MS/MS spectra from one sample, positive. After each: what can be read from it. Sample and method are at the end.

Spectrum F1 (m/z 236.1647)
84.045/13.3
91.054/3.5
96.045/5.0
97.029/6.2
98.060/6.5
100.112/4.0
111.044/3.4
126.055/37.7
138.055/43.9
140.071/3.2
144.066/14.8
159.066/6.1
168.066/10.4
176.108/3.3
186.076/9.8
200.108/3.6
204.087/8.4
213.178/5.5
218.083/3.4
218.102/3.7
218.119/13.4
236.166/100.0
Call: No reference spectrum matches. No confident formula. By mass alone: 140.071 C7H10NO2+, 138.055 C7H8NO2+, 126.055 C6H8NO2+, 111.044 C6H7O2+, 100.112 C6H14N+, 98.060 C5H8NO+, 97.029 C5H5O2+, 96.045 C5H6NO+, 91.054 C7H7+, 84.045 C4H6NO+. Commonly read as 84.045 (glutamate or glutamine fragment), though other structures fit. RT 46 s.

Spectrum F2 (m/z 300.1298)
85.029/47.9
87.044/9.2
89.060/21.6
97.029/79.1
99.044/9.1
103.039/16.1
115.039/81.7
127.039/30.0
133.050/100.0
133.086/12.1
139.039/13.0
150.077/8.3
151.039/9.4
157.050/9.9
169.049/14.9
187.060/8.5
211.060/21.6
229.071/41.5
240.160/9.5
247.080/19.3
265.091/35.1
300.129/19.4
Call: C10H22NO9+; most likely C10H18O9 as [M+NH4]+. No structure assigned. Confidence 0.90. RT 46 s.
Fragment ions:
  300.129: C10H22NO9+ (precursor)
  229.071: C10H13O6+ (loss of H9NO3)
  211.060: C10H11O5+ (loss of H11NO4)
  187.060: C8H11O5+
  169.049: C8H9O4+
  157.050: C7H9O4+
  151.039: C8H7O3+
  150.077: C5H12NO4+
  139.039: C7H7O3+
  133.086: C6H13O3+
  133.050: C5H9O4+
  127.039: C6H7O3+
  115.039: C5H7O3+
  103.039: C4H7O3+
  99.044: C5H7O2+
  97.029: C5H5O2+
  89.060: C4H9O2+
  87.044: C4H7O2+
  85.029: C4H5O2+

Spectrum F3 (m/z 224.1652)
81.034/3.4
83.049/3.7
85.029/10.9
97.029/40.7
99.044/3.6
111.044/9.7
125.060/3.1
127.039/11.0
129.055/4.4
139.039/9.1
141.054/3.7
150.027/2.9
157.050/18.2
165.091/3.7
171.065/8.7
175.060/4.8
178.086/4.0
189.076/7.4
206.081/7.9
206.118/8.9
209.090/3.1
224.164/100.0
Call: Best ion formula, uncertain: C13H22NO2+. This spectrum alone may not be enough to confirm it. RT 46 s.

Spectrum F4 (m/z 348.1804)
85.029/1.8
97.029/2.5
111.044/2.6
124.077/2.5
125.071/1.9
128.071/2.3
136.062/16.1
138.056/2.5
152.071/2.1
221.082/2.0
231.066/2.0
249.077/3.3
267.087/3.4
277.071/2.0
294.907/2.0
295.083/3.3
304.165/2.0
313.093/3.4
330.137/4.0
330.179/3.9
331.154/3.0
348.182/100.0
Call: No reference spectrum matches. No confident formula. Losses from the precursor: NH3 to 331.154. By mass alone: 152.071 C8H10NO2+, 138.056 C7H8NO2+, 136.062 C5H6N5+, 128.071 C6H10NO2+, 125.071 C6H9N2O+, 124.077 C7H10NO+, 111.044 C6H7O2+, 97.029 C5H5O2+, 85.029 C4H5O2+. Commonly read as 136.062 (protonated adenine), though other structures fit. RT 49 s.

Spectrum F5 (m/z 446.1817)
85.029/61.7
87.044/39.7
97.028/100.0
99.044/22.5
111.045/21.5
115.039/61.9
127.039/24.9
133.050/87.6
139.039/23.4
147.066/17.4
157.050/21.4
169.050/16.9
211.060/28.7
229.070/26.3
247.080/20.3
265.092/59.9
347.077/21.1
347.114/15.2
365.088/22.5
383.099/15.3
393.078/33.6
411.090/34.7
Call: Best ion formula, uncertain: C23H28NO8+. Confidence 0.80. RT 49 s.
Fragment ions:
  347.114: C18H19O7+ (loss of C5H9NO)
  347.077: C17H15O8+ (loss of C6H13N)
  265.092: C10H17O8+
  211.060: C10H11O5+
  169.050: C8H9O4+
  157.050: C7H9O4+
  147.066: C6H11O4+
  139.039: C7H7O3+
  133.050: C5H9O4+
  127.039: C6H7O3+
  115.039: C5H7O3+
  111.045: C6H7O2+
  99.044: C5H7O2+
  97.028: C5H5O2+
  87.044: C4H7O2+
  85.029: C4H5O2+

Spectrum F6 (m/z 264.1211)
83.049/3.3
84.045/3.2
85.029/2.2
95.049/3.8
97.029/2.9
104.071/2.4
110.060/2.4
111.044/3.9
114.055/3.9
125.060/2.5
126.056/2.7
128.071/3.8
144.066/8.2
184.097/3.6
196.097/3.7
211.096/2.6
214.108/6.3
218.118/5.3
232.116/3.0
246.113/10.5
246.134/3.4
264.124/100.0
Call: Best ion formula, uncertain: C14H18NO4+. Confidence 0.79. RT 57 s.
Fragment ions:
  264.124: C14H18NO4+ (precursor)
  246.113: C14H16NO3+ (loss of H2O)
  218.118: C13H16NO2+ (loss of CH2O2)
  214.108: C10H16NO4+ (loss of C4H2)
  211.096: C11H15O4+ (loss of C3H3N)
  196.097: C10H14NO3+ (loss of C4H4O)
  184.097: C9H14NO3+ (loss of C5H4O)
  144.066: C6H10NO3+
  128.071: C6H10NO2+
  126.056: C6H8NO2+
  125.060: C7H9O2+
  114.055: C5H8NO2+
  111.044: C6H7O2+
  110.060: C6H8NO+
  104.071: C4H10NO2+
  97.029: C5H5O2+
  95.049: C6H7O+
  85.029: C4H5O2+
  84.045: C4H6NO+
  83.049: C5H7O+

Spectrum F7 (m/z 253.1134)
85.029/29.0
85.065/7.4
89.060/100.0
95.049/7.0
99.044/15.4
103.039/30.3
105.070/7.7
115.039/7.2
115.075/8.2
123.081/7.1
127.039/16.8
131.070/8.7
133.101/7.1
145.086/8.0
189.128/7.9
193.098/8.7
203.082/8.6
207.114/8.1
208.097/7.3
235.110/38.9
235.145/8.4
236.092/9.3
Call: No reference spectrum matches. No confident formula. RT 58 s.

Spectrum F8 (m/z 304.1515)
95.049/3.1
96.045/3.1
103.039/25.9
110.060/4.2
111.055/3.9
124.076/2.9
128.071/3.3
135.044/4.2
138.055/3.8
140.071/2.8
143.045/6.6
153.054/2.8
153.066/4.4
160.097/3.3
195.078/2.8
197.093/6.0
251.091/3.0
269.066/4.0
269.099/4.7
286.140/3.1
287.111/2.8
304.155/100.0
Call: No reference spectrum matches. Formula candidates: C12H22N3O6+ (86% of fragment height). Losses from the precursor: H2O to 286.140. By mass alone: 160.097 C7H14NO3+, 153.066 C7H9N2O2+, 143.045 C5H7N2O3+, 140.071 C7H10NO2+, 138.055 C7H8NO2+, 128.071 C6H10NO2+, 124.076 C7H10NO+, 111.055 C5H7N2O+, 110.060 C6H8NO+, 103.039 C4H7O3+, 96.045 C5H6NO+, 95.049 C6H7O+. RT 58 s.

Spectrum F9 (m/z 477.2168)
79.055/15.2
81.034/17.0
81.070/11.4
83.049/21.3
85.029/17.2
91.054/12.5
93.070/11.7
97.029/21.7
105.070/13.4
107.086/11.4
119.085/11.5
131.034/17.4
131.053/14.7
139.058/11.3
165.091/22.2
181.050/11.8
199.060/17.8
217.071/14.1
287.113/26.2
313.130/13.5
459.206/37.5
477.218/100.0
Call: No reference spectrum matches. Formula candidates: C22H39O7P2+ (95% of fragment height). If right, neutral C22H38O7P2, [M+H]+. If C22H39O7P2+: fragments: 459.206 C22H37O6P2+, 181.050 C9H9O4+, 165.091 C10H13O2+, 131.034 C5H7O4+, 119.085 C9H11+, 107.086 C8H11+, 105.070 C8H9+, 97.029 C5H5O2+, 93.070 C7H9+, 91.054 C7H7+, 85.029 C4H5O2+, 83.049 C5H7O+, 81.070 C6H9+, 81.034 C5H5O+, 79.055 C6H7+. Losses from the precursor: H2O to 459.206. RT 59 s.

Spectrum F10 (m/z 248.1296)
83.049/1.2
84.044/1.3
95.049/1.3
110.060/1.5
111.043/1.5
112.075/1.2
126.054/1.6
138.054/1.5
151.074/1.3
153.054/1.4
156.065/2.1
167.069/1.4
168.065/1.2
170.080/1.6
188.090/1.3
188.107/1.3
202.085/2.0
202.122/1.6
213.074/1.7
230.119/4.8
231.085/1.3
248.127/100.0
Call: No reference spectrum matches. No confident formula. Losses from the precursor: H2O to 230.119. By mass alone: 84.044 C4H6NO+. Commonly read as 84.044 (glutamate or glutamine fragment), though other structures fit. RT 60 s.

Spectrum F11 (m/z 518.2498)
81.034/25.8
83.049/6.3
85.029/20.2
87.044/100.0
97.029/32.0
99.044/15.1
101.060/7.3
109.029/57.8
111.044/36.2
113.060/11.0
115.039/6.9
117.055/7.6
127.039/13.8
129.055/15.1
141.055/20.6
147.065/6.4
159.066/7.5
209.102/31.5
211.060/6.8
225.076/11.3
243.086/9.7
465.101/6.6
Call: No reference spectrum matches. Formula candidates: C26H36N3O8+ (94% of fragment height); C24H41NO9P+ (94% of fragment height). By mass alone: 147.065 C6H11O4+, 141.055 C7H9O3+, 129.055 C6H9O3+, 127.039 C6H7O3+, 117.055 C5H9O3+, 115.039 C5H7O3+, 113.060 C6H9O2+, 111.044 C6H7O2+, 109.029 C6H5O2+, 101.060 C5H9O2+, 99.044 C5H7O2+, 97.029 C5H5O2+, 87.044 C4H7O2+, 85.029 C4H5O2+, 83.049 C5H7O+, 81.034 C5H5O+. RT 61 s.

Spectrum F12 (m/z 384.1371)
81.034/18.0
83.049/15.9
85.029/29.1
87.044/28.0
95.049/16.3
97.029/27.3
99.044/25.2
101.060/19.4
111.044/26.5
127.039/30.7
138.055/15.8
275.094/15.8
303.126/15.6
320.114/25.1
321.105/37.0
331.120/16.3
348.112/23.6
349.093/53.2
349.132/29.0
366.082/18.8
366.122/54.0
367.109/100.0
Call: Best ion formula, uncertain: C17H20F2N3O5+. Confidence 0.66. RT 63 s.
Fragment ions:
  367.109: C17H17F2N2O5+ (loss of NH3)
  348.112: C17H17FN2O5+•
  321.105: C16H15F2N2O3+ (loss of CH5NO2)
  303.126: C17H18FNO3+•
  127.039: C6H7O3+
  111.044: C6H7O2+
  101.060: C5H9O2+
  99.044: C5H7O2+
  97.029: C5H5O2+
  95.049: C6H7O+
  87.044: C4H7O2+
  85.029: C4H5O2+
  83.049: C5H7O+

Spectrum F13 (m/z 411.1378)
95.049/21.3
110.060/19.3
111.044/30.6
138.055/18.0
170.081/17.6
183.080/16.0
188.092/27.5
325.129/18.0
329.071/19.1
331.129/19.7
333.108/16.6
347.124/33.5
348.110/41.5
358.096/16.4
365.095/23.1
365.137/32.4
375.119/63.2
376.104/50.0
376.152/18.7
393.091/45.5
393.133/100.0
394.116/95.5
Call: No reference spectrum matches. No confident formula. Losses from the precursor: C2H6O to 365.095. By mass alone: 110.060 C6H8NO+, 95.049 C6H7O+. RT 67 s.

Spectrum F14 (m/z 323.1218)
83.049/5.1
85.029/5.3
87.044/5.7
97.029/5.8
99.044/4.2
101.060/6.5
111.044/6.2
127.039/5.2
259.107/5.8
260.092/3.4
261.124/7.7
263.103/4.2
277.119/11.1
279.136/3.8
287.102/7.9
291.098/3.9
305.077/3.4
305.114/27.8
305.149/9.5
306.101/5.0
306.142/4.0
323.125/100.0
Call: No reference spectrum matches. No confident formula. By mass alone: 111.044 C6H7O2+, 101.060 C5H9O2+, 99.044 C5H7O2+, 97.029 C5H5O2+, 87.044 C4H7O2+, 85.029 C4H5O2+, 83.049 C5H7O+. RT 68 s.

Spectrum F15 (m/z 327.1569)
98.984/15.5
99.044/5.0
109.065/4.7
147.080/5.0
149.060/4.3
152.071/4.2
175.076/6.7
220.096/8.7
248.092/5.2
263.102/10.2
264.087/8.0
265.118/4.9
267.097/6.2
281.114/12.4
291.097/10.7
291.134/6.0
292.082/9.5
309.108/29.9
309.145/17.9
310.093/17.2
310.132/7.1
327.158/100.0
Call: Best ion formula, uncertain: C18H24NaO4+. This spectrum alone may not be enough to confirm it. RT 70 s.

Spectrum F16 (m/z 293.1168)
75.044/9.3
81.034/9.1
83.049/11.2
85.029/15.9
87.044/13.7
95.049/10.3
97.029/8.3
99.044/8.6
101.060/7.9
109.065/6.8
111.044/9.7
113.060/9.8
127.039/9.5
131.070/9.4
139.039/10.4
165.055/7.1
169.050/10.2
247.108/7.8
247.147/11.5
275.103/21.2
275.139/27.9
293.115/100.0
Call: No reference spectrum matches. No confident formula. By mass alone: 131.070 C6H11O3+, 127.039 C6H7O3+, 111.044 C6H7O2+, 109.065 C7H9O+, 101.060 C5H9O2+, 99.044 C5H7O2+, 97.029 C5H5O2+, 95.049 C6H7O+, 87.044 C4H7O2+, 85.029 C4H5O2+, 83.049 C5H7O+, 81.034 C5H5O+, 75.044 C3H7O2+. RT 70 s.

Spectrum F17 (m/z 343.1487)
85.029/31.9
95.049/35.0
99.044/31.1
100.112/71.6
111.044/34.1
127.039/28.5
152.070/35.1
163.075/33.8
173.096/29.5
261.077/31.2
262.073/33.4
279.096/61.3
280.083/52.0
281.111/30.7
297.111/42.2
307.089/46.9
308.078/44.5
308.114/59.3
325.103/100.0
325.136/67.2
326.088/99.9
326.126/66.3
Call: Best ion formula, uncertain: C15H23N2O7+. This ion alone may not settle the call. Confidence 0.50. RT 75 s.
Fragment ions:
  308.114: C15H18NO6+ (loss of H2O + NH3)
  280.083: C13H14NO6+ (loss of C2H9NO)
  261.077: C14H13O5+ (loss of CH10N2O2)
  173.096: C12H13O+
  163.075: C10H11O2+
  152.070: C8H10NO2+
  127.039: C6H7O3+
  111.044: C6H7O2+
  100.112: C6H14N+
  99.044: C5H7O2+
  95.049: C6H7O+
  85.029: C4H5O2+

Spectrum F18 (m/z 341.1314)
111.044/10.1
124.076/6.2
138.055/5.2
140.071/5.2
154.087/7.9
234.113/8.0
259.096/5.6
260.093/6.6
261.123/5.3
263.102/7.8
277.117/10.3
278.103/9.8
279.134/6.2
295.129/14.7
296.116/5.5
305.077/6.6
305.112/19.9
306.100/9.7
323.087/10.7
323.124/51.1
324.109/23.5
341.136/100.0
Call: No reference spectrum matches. No confident formula. By mass alone: 154.087 C8H12NO2+, 140.071 C7H10NO2+, 138.055 C7H8NO2+, 124.076 C7H10NO+, 111.044 C6H7O2+. RT 76 s.

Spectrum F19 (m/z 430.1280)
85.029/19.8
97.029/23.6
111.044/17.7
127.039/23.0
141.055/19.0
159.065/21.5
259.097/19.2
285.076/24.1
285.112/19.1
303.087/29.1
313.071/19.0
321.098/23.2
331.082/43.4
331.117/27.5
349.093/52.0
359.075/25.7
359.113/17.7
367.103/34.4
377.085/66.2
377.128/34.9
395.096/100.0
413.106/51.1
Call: Reads as metal adduct ion. Confidence 0.70. RT 77 s.

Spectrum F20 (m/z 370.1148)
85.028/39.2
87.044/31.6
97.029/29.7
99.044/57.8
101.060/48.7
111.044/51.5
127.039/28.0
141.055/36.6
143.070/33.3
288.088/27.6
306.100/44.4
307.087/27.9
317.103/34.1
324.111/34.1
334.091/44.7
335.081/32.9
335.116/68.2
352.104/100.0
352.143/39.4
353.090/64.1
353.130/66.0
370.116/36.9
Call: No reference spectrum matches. No confident formula. Losses from the precursor: NH3 to 353.090, H2O to 352.104, CH2O2 to 324.111, CH2O2 + H2O to 306.100. By mass alone: 143.070 C7H11O3+, 141.055 C7H9O3+, 127.039 C6H7O3+, 101.060 C5H9O2+, 99.044 C5H7O2+, 97.029 C5H5O2+, 87.044 C4H7O2+, 85.028 C4H5O2+. RT 80 s.

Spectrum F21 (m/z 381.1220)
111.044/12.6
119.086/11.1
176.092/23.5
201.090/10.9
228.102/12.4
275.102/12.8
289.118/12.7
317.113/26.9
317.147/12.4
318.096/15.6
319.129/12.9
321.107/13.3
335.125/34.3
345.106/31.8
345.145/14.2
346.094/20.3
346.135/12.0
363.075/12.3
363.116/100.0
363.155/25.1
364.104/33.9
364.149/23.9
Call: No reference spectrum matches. No confident formula. Losses from the precursor: HCl to 345.145. By mass alone: 119.086 C9H11+, 111.044 C6H7O2+. RT 87 s.

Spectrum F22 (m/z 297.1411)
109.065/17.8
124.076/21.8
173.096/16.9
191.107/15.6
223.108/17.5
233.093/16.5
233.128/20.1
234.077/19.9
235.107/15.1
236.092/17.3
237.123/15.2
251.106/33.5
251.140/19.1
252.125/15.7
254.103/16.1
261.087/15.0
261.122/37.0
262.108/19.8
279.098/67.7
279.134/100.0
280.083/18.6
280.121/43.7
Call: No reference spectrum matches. No confident formula. By mass alone: 124.076 C7H10NO+, 109.065 C7H9O+. RT 91 s.

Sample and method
Source given for the study: environmental samples
Mass spectrometer: Q Exactive
Study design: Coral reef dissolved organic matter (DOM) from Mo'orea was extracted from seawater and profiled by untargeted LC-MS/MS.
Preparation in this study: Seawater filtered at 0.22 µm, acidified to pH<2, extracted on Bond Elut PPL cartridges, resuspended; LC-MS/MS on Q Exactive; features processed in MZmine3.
Method: Q Exactive LC-MS/MS, PPL extract
Material: seawater DOM (PPL extract)
Setting: coral reef, Mo'orea
Project: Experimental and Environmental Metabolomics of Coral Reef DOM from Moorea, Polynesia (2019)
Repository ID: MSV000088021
